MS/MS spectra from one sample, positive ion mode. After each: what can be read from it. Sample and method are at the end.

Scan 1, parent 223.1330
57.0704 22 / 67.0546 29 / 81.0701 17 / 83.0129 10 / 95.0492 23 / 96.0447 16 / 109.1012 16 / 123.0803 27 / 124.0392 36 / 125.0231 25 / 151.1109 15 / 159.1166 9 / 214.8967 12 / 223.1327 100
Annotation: Mass differences fit CH2O2 + H2O to 159.1166. Fragment formulas: 125.0231 C6H5O3+, 123.0803 C8H11O+, 95.0492 C6H7O+, 67.0546 C5H7+. Tentative composition C13H19O3+. Retention 3.6 min.

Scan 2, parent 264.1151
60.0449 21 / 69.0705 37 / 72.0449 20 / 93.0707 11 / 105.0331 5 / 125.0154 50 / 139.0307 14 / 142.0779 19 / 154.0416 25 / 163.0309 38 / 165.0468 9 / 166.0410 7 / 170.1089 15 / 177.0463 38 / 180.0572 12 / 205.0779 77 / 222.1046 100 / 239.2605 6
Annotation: Mass differences fit C2H2O to 222.1046. Fragments with one fitting formula: 72.0449 C3H6NO+, 60.0449 C2H6NO+. Tentative formulas, best first: C14H19NO2P+ (85% of fragment height). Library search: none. Retention 4.7 min.

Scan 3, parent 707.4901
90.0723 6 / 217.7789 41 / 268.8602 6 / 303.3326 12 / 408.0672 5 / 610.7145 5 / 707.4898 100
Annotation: Tentative composition C35H72NaO12+. This ion alone may not settle the call. Retention 6.0 min.

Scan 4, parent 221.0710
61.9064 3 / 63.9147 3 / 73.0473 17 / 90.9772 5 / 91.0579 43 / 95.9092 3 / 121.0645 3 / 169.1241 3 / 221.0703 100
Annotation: Tentative composition C14H9N2O+. Retention 3.9 min.

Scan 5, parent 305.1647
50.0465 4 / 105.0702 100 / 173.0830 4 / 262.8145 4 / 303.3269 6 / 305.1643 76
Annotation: Ion C20H21N2O+, likely [M+H]+ of C20H20N2O; structure open. Retention 4.1 min.

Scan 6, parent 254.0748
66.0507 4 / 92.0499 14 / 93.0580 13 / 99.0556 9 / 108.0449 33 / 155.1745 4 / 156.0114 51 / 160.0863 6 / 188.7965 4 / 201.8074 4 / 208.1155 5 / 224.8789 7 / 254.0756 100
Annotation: Fragments with one fitting formula: 99.0556 C4H7N2O+. No formula scored well. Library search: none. Retention 4.4 min.

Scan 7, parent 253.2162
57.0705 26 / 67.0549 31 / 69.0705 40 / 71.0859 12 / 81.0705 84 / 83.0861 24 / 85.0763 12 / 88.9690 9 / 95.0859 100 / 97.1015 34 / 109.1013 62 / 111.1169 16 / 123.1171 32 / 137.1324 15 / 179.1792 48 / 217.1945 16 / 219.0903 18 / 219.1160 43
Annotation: Mass differences fit 2 H2O to 217.1945. Tentative composition C16H29O2+. This spectrum alone may not be enough to confirm it. Retention 5.5 min.

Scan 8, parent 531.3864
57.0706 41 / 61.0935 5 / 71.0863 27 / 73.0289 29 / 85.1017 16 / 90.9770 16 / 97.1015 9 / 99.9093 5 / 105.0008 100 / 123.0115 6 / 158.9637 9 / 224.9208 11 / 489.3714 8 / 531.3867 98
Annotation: Fragments with one fitting formula: 97.1015 C7H13+, 85.1017 C6H13+, 73.0289 C3H5O2+. No formula scored well. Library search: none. Retention 7.5 min.

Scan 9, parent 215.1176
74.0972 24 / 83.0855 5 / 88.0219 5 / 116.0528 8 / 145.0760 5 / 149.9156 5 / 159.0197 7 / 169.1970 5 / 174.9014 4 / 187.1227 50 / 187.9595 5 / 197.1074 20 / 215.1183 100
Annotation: Mass differences fit H2O to 197.1074, CO to 187.1227. Main product ions: 197.1074 C13H13N2+, 187.1227 C12H15N2+, 145.0760 C9H9N2+, 83.0855 C6H11+. Tentative composition C13H15N2O+. Retention 4.6 min.

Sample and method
Organism: Bacillus subtilis
Instrument: Q Exactive HF
Preparation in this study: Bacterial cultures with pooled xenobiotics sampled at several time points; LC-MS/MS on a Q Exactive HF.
Run details: time: time point 9; method: Q Exactive HF
Study: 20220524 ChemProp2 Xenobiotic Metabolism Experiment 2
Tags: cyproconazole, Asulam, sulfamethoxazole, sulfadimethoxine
